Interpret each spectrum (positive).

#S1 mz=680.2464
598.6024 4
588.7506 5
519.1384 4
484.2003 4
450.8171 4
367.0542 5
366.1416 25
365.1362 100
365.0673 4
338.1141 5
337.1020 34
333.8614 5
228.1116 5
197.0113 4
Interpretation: Ranked ion formulas (unconfirmed): C37H39NNaO10+, score 0.14. Eluted at 68 s.

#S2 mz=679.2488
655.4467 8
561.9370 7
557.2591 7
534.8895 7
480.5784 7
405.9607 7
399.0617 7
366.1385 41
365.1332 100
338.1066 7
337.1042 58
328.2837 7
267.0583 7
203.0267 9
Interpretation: C35H35N8O5S+; most likely C35H34N8O5S as [M+H]+. No structure assigned. This scan alone may not settle the call. Confidence 0.70. Eluted at 86 s.
Chance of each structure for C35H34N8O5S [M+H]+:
- [C-]#[N+]C(=Cc1cc2c(s1)-c1ccc(N(C)CCOC(=O)NCc3ccc(COc4nc(N)nc5nc[nH]c45)cc3)cc1C2(C)C)C(=O)OC (0.19)
- COC(=O)C(C#N)=Cc1cc2c(s1)-c1ccc(N(C)CCOC(=O)NCc3ccc(COc4nc(N)nc5nc[nH]c45)cc3)cc1C2(C)C (0.07)
- other (0.74)

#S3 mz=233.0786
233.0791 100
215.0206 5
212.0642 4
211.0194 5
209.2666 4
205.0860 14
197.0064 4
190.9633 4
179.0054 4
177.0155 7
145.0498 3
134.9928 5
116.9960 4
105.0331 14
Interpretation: The ion is C11H14NaO4+. This ion alone may not settle the call. Eluted at 150 s.

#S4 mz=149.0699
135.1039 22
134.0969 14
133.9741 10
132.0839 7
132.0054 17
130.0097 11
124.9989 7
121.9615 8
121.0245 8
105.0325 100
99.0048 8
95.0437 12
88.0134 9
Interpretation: Ion formula probably C8H9N2O+. This scan alone may not settle the call. Confidence 0.57. Eluted at 99 s.

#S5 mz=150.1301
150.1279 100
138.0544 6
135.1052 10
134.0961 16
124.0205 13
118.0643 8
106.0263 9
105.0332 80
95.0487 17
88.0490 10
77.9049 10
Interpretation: No confident match or formula. Eluted at 128 s.

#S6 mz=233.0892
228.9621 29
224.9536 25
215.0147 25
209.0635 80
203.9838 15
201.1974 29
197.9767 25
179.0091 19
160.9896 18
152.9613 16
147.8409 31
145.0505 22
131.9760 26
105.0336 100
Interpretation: Ion formula probably C10H14N2NaO3+. This ion alone may not settle the call. Eluted at 70 s.

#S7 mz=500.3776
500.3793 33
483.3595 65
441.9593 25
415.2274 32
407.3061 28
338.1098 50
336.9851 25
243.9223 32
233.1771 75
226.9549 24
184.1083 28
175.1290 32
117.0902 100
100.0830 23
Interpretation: The ion is C24H54NO9+. This scan alone may not settle the call. Much of the strong signal is not assigned to this ion. Eluted at 257 s.

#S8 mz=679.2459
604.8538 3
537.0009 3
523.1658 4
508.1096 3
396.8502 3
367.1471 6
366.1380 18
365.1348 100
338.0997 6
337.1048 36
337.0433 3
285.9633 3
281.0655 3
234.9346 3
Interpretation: No confident match or formula. Eluted at 156 s.

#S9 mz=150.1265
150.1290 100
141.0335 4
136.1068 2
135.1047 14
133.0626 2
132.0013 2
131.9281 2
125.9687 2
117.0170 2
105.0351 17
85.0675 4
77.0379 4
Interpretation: The ion is C10H16N+. Eluted at 227 s.

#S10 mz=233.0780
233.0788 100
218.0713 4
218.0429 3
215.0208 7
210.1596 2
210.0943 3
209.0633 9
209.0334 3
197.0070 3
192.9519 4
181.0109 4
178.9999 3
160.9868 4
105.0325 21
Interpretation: Ion formula probably C11H14NaO4+. This scan alone may not settle the call. Eluted at 79 s.

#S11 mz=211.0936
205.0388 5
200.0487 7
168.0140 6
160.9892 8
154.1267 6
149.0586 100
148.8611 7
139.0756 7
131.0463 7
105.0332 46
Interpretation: Ion formula probably C9H16NaO4+. This scan alone may not settle the call. Eluted at 80 s.

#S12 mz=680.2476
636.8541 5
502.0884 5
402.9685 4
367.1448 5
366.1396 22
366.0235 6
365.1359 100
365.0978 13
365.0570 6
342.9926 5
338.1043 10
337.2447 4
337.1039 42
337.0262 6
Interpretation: Ion formula probably C35H35N8O5S+. What was isolated is the M+1 isotope of that ion. Confidence 0.69. Eluted at 184 s.

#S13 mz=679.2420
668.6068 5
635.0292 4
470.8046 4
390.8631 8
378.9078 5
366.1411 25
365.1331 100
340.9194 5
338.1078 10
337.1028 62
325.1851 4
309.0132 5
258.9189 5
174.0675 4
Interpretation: Ion formula probably C35H35N8O5S+. This scan alone may not settle the call. Confidence 0.73. Eluted at 223 s.
Chance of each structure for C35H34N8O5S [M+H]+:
- [C-]#[N+]C(=Cc1cc2c(s1)-c1ccc(N(C)CCOC(=O)NCc3ccc(COc4nc(N)nc5nc[nH]c45)cc3)cc1C2(C)C)C(=O)OC (0.19)
- COC(=O)C(C#N)=Cc1cc2c(s1)-c1ccc(N(C)CCOC(=O)NCc3ccc(COc4nc(N)nc5nc[nH]c45)cc3)cc1C2(C)C (0.11)
- other (0.70)

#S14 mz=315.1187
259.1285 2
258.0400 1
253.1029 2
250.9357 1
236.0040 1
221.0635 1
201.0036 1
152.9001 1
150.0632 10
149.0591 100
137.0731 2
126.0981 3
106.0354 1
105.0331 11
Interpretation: Ranked ion formulas (unconfirmed): C13H19N2O7+, score 0.57. Top candidate: [M+H]+ of C13H18N2O7. If C13H19N2O7+: assigned ions: 149.0591 C9H9O2+, 105.0331 C7H5O+. Eluted at 206 s.

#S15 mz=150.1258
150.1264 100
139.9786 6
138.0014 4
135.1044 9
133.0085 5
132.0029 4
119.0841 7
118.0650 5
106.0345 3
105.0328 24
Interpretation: Ion formula probably C10H16N+. Eluted at 167 s.

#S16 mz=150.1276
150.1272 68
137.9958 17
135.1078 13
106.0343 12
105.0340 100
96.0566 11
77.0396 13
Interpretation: Ion formula probably C10H16N+. This scan alone may not settle the call. Eluted at 56 s.

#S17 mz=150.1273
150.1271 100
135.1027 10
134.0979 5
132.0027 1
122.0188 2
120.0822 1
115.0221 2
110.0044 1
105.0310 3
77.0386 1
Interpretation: Ion formula probably C10H16N+. This scan alone may not settle the call. Eluted at 264 s.

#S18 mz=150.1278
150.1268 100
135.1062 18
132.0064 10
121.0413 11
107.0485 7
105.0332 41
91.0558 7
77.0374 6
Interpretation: Ion formula probably C10H16N+. Eluted at 103 s.

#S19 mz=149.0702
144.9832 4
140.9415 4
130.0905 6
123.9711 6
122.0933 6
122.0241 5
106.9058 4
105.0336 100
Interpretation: Ion formula probably C8H9N2O+. This scan alone may not settle the call. Confidence 0.79. Eluted at 68 s.

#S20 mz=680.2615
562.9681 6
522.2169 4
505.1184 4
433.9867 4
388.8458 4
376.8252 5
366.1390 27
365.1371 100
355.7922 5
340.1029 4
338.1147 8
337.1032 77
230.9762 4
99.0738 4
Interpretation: No annotation. Eluted at 100 s.

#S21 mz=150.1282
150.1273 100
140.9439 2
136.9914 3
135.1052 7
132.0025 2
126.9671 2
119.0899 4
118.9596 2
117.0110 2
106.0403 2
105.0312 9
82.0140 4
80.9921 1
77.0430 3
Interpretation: Ion formula probably C10H16N+. This scan alone may not settle the call. Eluted at 174 s.

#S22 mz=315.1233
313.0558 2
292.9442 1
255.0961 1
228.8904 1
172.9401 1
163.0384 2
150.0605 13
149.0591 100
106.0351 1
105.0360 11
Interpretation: Likely Diethylene glycol dibenzoate, O=C(OCCOCCOC(=O)c1ccccc1)c1ccccc1 (C18H18O5, [M+H]+). This scan alone may not settle the call. Confidence 0.83. Eluted at 135 s.
Chance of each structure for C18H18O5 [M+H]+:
- Diethylene glycol dibenzoate, O=C(OCCOCCOC(=O)c1ccccc1)c1ccccc1 (0.83)
- other (0.17)

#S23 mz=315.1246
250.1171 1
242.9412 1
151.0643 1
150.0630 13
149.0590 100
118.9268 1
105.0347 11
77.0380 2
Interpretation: Likely Diethylene glycol dibenzoate, O=C(OCCOCCOC(=O)c1ccccc1)c1ccccc1 (C18H18O5, [M+H]+). This scan alone may not settle the call. Confidence 0.80. Eluted at 54 s.
Chance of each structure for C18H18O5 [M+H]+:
- Diethylene glycol dibenzoate, O=C(OCCOCCOC(=O)c1ccccc1)c1ccccc1 (0.80)
- other (0.20)

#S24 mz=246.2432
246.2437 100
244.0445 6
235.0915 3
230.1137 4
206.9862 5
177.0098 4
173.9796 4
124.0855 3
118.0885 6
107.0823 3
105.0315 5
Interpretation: Ion formula probably C14H32NO2+. Eluted at 232 s.

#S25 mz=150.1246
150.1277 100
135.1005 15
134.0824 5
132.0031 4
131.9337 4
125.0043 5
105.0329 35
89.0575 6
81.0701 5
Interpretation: Fragments with one fitting formula: 135.1005 C6H15O3+. Eluted at 123 s.

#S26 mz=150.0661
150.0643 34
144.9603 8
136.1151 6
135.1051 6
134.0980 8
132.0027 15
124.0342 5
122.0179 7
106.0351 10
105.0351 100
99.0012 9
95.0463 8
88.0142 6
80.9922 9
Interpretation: The ion is C7H8N3O+. This scan alone may not settle the call. Eluted at 102 s.

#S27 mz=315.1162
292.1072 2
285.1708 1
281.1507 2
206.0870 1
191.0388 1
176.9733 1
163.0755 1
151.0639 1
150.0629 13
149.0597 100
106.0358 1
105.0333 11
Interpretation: Ranked ion formulas (unconfirmed): C11H20N2NaO7+, score 0.22. Eluted at 46 s.

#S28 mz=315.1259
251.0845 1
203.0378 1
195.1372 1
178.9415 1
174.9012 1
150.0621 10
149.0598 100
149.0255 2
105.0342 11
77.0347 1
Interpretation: Ranked ion formulas (unconfirmed): C15H23O5S+, score 0.34. Eluted at 215 s.

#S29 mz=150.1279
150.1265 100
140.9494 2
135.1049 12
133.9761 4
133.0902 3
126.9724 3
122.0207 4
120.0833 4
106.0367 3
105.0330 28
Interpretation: Ion formula probably C10H16N+. Eluted at 127 s.

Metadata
Instrument: maXis
Run type: blank
Data set: Danone fermentation study
Keywords: fecal, fermentation, fermented foods
